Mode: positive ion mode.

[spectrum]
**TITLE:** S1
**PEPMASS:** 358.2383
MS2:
95.0845[42]
117.0695[27]
131.0484[105] (C9H7O+)
133.0647[28]
135.0440[1000] (C8H7O2+)
136.0463[99]
145.0632[34]
149.0596[38]
157.0641[28]
159.0455[35]
161.0586[77]
175.0786[41]
185.0596[25]
187.0731[38]
285.1484[102] (C18H21O3+ loss of C4H11N)
286.1528[29]
358.2388[78] (C22H32NO3+ precursor)
Ion formula probably C22H32NO3+. This ion alone may not settle the call. It comes off at 7.6 min.

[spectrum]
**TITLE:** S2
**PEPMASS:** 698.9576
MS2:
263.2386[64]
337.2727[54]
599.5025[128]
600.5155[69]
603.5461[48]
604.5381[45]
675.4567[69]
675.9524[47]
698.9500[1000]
Likely inorganic or metal-containing ion. It comes off at 10.0 min.

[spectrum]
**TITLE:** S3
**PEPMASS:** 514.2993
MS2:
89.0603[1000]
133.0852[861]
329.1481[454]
Ion formula probably C27H46NO6S+. What was isolated is the M+2 isotope of that ion. It comes off at 4.4 min.

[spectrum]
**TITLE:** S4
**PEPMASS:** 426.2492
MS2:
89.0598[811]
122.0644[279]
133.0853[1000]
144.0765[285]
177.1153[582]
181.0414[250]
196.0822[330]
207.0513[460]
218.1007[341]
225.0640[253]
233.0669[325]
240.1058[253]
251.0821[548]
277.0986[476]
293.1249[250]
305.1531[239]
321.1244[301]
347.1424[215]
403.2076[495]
By mass alone: 144.0765 C5H10N3O2+, 89.0598 C4H9O2+. Formula: undetermined. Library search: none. It comes off at 4.2 min.

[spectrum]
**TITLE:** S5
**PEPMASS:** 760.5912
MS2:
184.0735[1000] (C5H15NO4P+)
185.0773[53]
457.2338[175]
458.2371[32]
757.5191[293]
758.0218[263]
758.5217[129]
759.0261[48]
760.5926[42] (C42H83NO8P+ precursor)
Ion formula probably C42H83NO8P+. It comes off at 10.0 min.

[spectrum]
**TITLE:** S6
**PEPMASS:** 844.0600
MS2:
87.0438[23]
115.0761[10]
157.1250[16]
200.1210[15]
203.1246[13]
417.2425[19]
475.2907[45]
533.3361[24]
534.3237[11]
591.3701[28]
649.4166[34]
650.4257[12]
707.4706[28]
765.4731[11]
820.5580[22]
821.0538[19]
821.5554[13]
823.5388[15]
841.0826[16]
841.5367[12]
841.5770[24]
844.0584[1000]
By mass alone: 115.0761 C6H11O2+, 87.0438 C4H7O2+. Formula: undetermined. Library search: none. It comes off at 10.8 min.

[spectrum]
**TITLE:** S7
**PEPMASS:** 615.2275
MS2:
241.1340[152]
242.1376[37]
283.0856[21]
303.1287[13]
375.0999[13]
537.1981[26] (C31H29N4O3S+ loss of C2H6O3)
538.1949[22] (C31H28N3O6+ loss of C2H7NS)
555.2058[96] (C31H31N4O4S+ loss of C2H4O2)
556.2110[42]
557.2023[18]
597.2188[97] (C33H33N4O5S+ loss of H2O)
598.2204[30]
615.2272[1000] (C33H35N4O6S+ precursor)
Ion C33H35N4O6S+, likely [M+H]+ of C33H34N4O6S; structure open. It comes off at 5.5 min.
Ranked candidates for C33H34N4O6S [M+H]+: C=CC1=C(C)C(=Cc2[nH]c(C=c3[nH]c(=CC4=NC(=O)C(C)=C4C4CS4)c(C)c3CCC(=O)O)c(CCC(=O)O)c2C)NC1=O (in silico): 5%; C=CC1=C(C)C(C=c2[nH]c(=Cc3[nH]c(C=c4[nH]c(O)c(C)c4=CC=S)c(C)c3CCC(=O)O)c(CCC(=O)O)c2C)=NC1=O: 5%; other: 90%

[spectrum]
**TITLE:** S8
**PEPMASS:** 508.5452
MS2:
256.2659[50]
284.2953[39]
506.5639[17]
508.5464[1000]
Ion formula probably C34H70NO+. This scan alone may not settle the call. It comes off at 12.0 min.

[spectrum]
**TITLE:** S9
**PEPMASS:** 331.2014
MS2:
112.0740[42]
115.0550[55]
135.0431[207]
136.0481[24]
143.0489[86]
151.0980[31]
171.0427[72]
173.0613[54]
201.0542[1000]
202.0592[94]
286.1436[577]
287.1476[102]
Losses from the precursor: C2H7N to 286.1436. By mass alone: 115.0550 C9H7+. Candidate ion formulas, none certain: C19H27N2O3+ 0.36. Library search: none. It comes off at 6.1 min.

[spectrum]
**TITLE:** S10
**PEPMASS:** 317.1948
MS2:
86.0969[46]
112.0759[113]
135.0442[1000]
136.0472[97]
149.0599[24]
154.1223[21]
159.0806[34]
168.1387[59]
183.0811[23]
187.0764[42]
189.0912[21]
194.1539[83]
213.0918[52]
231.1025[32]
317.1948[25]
[M+H]+ of C19H25NO3; best candidate, uncertain: piperettine, O=C(CCCCC=Cc1ccc2c(c1)OCO2)N1CCCCC1. What was isolated is the M+1 isotope of that ion. It comes off at 6.7 min.

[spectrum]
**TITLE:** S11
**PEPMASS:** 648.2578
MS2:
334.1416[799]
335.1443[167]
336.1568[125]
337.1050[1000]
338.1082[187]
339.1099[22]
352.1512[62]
Candidate ion formulas, none certain: C32H43NO11P+ 0.10; C37H39NNaO8+ 0.10. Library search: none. It comes off at 6.6 min.

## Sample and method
Source given for the study: food metagenome
MS platform: maXis
This injection: setting: solid material, frozen; material: Pork_sausage; extract: ethanol-water (19:1); method: C18 reverse phase UHPLC, ESI positive, Bruker maXis impact HD
Title: GFOP - Food - Beverage - Data set 1
Tags: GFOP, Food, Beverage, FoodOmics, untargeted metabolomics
